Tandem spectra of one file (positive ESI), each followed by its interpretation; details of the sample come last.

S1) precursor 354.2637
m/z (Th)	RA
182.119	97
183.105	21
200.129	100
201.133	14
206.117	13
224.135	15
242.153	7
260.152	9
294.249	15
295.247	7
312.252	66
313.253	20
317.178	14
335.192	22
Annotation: Ion formula C20H36NO4+; adduct and structure open. This scan alone may not settle the call. RT = 6.6 min

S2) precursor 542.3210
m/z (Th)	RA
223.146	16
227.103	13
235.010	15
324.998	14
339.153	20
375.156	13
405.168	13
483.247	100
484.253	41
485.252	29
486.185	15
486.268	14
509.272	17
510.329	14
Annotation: A weak lead: LPC 18:2, C26H50NO7P, [M+Na]+. RT = 6.3 min

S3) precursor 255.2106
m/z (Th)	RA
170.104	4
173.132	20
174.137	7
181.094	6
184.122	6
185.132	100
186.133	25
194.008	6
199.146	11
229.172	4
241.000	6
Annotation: Best ion formula, uncertain: C19H27+. Possibly formed in the source. Confidence 0.87. RT = 7.2 min.
Peak assignments: 173.132 C13H17+ (loss of C6H10); 185.132 C14H17+ (loss of C5H10)

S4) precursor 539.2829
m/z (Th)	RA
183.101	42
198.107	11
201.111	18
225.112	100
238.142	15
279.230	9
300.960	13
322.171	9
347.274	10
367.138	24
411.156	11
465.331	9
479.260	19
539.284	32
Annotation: Best ion formula, uncertain: C26H44NaO10+. This scan alone may not settle the call. Confidence 0.78. RT = 7.1 min.
Peak assignments: 183.101 C10H15O3+; 201.111 C10H17O4+; 225.112 C12H17O4+; 279.230 C16H32NaO2+; 479.260 C24H40NaO8+ (loss of C2H4O2); 539.284 precursor

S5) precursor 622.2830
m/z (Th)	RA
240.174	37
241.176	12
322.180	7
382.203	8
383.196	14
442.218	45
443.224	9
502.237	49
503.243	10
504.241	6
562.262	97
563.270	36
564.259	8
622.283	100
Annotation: Best ion formula, uncertain: C29H45NNaO12+. This scan alone may not settle the call. Confidence 0.71. RT = 5.9 min.
Peak assignments: 240.174 C17H22N+; 322.180 C21H24NO2+; 442.218 C23H33NNaO6+; 562.262 C27H41NNaO10+ (loss of C2H4O2); 622.283 precursor

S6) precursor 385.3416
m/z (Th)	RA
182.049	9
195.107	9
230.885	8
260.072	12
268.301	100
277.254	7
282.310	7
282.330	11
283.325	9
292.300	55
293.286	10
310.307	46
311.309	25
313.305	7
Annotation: Best ion formula, uncertain: C22H45N2O3+. This scan alone may not settle the call. Confidence 0.80. RT = 7.2 min.
Peak assignments: 268.301 C18H38N+; 292.300 C20H38N+ (loss of C2H7NO3)

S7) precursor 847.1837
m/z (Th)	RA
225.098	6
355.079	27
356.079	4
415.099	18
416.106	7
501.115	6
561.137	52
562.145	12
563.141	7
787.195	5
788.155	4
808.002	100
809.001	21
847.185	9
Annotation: Best ion formula, uncertain: C43H36NaO17+. Some main peaks are unassigned, so the spectrum may be mixed. RT = 5.7 min

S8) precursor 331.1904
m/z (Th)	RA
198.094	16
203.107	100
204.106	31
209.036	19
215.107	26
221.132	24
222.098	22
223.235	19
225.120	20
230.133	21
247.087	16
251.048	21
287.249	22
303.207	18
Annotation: Ion formula C20H27O4+; adduct and structure open. Some main peaks are unassigned, so the spectrum may be mixed. RT = 4.9 min

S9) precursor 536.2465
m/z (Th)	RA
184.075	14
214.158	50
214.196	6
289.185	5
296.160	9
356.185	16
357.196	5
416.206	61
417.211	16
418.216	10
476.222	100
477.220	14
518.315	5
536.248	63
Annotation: Best ion formula, uncertain: C25H39NNaO10+. This scan alone may not settle the call. RT = 5.7 min

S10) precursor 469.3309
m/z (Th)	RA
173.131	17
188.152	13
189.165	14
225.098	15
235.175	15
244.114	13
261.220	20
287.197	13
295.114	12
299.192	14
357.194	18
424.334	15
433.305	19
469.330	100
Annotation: Ion formula C30H45O4+; adduct and structure open. RT = 7.0 min

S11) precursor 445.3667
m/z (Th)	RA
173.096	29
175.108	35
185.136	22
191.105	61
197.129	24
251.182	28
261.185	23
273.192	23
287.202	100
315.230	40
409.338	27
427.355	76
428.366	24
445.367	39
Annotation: Best ion formula, uncertain: C29H49O3+. RT = 7.2 min

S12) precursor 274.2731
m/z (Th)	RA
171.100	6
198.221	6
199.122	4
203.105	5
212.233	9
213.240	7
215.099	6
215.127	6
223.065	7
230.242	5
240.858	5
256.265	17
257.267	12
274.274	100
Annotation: Ion formula C16H36NO2+; adduct and structure open. This scan alone may not settle the call. RT = 5.3 min

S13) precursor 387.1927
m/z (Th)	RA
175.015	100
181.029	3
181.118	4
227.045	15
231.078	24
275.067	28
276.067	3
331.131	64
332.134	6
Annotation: Best ion formula, uncertain: C19H32O6P+. Confidence 0.66. RT = 5.7 min.
Peak assignments: 175.015 C6H8O4P+; 231.078 C10H16O4P+; 275.067 C11H16O6P+; 331.131 C15H24O6P+ (loss of C4H8)
Possible structures for C19H31O6P [M+H]+ (probability): CC(C)(C)c1ccc(OP2(=O)OCC(CO)(CO)CO2)c(C(C)(C)C)c1 (in silico): 0.18; something else: 0.82

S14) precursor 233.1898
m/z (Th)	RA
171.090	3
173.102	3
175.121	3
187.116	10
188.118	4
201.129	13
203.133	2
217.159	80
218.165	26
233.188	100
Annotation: Likely formula C16H24O ([M+H]+, ion C16H25O+). This scan alone may not settle the call. Confidence 0.75. RT = 7.2 min.
Peak assignments: 217.159 C15H21O+ (loss of CH4); 233.188 precursor

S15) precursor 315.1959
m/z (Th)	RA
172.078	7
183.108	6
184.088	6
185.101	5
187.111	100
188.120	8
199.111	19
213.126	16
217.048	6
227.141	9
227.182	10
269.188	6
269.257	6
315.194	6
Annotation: Tentatively CC(C)c1ccc2c(c1)C(=O)CC1C(C)(C(=O)O)CCCC21C or a related isomer (C20H26O3, [M+H]+). This scan alone may not settle the call. Confidence 0.57. RT = 6.3 min.
Peak assignments: 187.111 C13H15O+; 199.111 C14H15O+; 315.194 precursor
Possible structures for C20H26O3 [M+H]+ (probability): CC(C)c1ccc2c(c1)C(=O)CC1C(C)(C(=O)O)CCCC21C: 0.38; CC(C)c1ccc2c(c1)C(=O)C(O)C1C(C)(C=O)CCCC21C: 0.03; something else: 0.59

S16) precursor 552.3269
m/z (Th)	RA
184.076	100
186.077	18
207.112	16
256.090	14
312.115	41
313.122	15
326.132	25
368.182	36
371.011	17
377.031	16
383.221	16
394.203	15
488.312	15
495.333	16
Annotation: Best ion formula, uncertain: C26H51NO9P+. This scan alone may not settle the call. RT = 5.3 min

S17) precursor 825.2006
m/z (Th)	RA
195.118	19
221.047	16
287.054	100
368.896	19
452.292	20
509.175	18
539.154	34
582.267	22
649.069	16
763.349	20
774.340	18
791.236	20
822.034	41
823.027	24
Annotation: Best ion formula, uncertain: C43H37O17+. This scan alone may not settle the call. Some main peaks are unassigned, so the spectrum may be mixed. RT = 5.7 min

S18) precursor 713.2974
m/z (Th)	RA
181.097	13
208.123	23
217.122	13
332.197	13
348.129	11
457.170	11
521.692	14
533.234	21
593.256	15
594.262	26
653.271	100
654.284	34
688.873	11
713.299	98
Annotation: Best ion formula, uncertain: C32H50NaO16+. Confidence 0.79. RT = 5.9 min.
Peak assignments: 217.122 C14H17O2+; 332.197 C20H28O4+•; 533.234 C26H38NaO10+; 594.262 C28H43NaO12+•; 654.284 C30H47NaO14+•; 713.299 precursor

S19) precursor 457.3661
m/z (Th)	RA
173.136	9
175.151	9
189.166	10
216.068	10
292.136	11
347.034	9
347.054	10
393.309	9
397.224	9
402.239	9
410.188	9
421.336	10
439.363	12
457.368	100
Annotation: Best ion formula, uncertain: C30H49O3+. RT = 6.9 min

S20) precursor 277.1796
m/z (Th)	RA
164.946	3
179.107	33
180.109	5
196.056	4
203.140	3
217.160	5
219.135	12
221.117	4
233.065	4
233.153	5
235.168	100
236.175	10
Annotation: Likely formula C17H24O3 ([M+H]+, ion C17H25O3+). This scan alone may not settle the call. Confidence 0.84. RT = 6.8 min.
Peak assignments: 179.107 C11H15O2+ (loss of C6H10O); 233.153 C15H21O2+ (loss of C2H4O); 235.168 C15H23O2+ (loss of C2H2O)
Possible structures for C17H24O3 [M+H]+ (probability): (2,6-ditert-butyl-4-formylphenyl) acetate, CC(=O)Oc1c(C(C)(C)C)cc(C=O)cc1C(C)(C)C: 0.10; something else: 0.90

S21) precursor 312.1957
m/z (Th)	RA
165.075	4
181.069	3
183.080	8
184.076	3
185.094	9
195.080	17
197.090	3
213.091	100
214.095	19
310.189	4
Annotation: Best ion formula, uncertain: C20H26NO2+. This scan alone may not settle the call. Confidence 0.83. RT = 3.9 min.
Peak assignments: 183.080 C13H11O+; 195.080 C14H11O+; 213.091 C14H13O2+ (loss of C6H13N)

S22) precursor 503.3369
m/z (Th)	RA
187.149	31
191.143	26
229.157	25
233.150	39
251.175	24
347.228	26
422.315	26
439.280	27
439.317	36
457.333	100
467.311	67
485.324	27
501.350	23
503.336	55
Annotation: Ion formula C30H47O6+; adduct and structure open. This scan alone may not settle the call. RT = 5.1 min

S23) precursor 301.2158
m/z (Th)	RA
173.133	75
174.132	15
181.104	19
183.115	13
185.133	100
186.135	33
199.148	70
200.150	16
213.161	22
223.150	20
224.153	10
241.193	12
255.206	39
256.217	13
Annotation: Likely formula C20H28O2 ([M+H]+, ion C20H29O2+). This scan alone may not settle the call. Confidence 0.79. RT = 7.2 min.
Peak assignments: 173.133 C13H17+; 185.133 C14H17+; 199.148 C15H19+
Possible structures for C20H28O2 [M+H]+ (probability): dehydroabietic acid, CC(C)c1ccc2c(c1)CCC1C(C)(C(=O)O)CCCC21C: 0.23; CC(C)c1ccc2c(c1)CCC1C(C)(OC=O)CCCC21C: 0.08; C=C1CC2C1CC=C1C2CCC2C(C)(C(=O)O)CCCC12C: 0.04; something else: 0.65

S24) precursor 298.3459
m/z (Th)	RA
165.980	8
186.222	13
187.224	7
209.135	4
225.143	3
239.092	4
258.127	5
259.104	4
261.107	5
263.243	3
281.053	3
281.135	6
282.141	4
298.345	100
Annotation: Best ion formula, uncertain: C20H44N+. RT = 6.9 min

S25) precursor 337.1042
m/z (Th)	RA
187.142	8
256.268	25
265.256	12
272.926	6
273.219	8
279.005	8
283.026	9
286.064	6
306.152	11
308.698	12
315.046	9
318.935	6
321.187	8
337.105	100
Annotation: Best ion formula, uncertain: C18H18NaO5+. Another ion of the same compound would help confirm this. RT = 6.0 min

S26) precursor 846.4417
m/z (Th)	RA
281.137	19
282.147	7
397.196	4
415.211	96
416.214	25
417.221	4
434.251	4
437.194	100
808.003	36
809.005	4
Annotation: Best ion formula, uncertain: C48H64NO12+. Another ion of the same compound would help confirm this. Confidence 0.76. RT = 5.8 min.
Peak assignments: 281.137 C15H21O5+; 282.147 C18H20NO2+; 415.211 C24H31O6+; 437.194 C26H29O6+

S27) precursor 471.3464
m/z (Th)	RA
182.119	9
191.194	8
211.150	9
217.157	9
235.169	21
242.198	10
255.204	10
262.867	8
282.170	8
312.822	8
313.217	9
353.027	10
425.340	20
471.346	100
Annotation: Ion formula C30H47O4+; adduct and structure open. RT = 6.7 min

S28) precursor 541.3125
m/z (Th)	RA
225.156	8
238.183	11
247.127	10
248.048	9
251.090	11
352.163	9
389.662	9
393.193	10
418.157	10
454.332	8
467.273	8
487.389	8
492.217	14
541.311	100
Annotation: Ion formula C30H46NaO7+; adduct and structure open. Another ion of the same compound would help confirm this. RT = 4.3 min

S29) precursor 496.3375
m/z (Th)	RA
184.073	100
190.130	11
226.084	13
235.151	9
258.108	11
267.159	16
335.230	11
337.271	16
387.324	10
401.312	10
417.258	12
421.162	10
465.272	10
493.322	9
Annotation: Ion formula C24H51NO7P+; adduct and structure open. This scan alone may not settle the call. Confidence 0.93. RT = 6.4 min.
Peak assignments: 184.073 C5H15NO4P+; 226.084 C7H17NO5P+; 267.159 C15H23O4+

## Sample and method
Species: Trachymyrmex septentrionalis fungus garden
MS platform: maXis
Method: C18 reversed phase, ESI, maXis Q-TOF
Extract: dichloromethane/methanol
Material: fungus garden
Dataset: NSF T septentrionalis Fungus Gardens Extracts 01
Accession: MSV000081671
